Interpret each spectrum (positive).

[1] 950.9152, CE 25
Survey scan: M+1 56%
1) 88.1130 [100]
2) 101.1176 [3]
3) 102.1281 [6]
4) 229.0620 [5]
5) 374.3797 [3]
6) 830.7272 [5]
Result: Best ion formula, uncertain: C60H120NO6+. RT 19.9 min.

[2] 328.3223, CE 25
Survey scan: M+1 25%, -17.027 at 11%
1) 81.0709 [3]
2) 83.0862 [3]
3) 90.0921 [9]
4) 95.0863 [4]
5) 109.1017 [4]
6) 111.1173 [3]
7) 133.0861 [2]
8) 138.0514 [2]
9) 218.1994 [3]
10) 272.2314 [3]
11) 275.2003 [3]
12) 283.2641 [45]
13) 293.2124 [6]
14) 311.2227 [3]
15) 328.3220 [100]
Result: Composition C20H42NO2+; not identified further. RT 19.9 min.

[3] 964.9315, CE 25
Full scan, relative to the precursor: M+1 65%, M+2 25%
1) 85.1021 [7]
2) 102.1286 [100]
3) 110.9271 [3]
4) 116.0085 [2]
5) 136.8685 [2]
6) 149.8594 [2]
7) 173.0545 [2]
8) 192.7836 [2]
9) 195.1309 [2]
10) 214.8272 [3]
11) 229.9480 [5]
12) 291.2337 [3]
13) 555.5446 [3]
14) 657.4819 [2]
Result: By mass alone: 102.1286 C6H16N+, 85.1021 C6H13+. No confident formula. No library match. RT 19.9 min.

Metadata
Source: Mus musculus
Acquired on: Thermo Q Exactive Plus Orbitrap
Study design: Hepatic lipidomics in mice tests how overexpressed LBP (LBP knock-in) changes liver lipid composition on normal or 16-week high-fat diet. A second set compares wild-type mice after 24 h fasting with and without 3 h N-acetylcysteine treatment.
Time: 16 weeks
Material: liver
Treatment: high-fat diet
Method: positive mode, reversed phase C18
Genotype: wild type
Project: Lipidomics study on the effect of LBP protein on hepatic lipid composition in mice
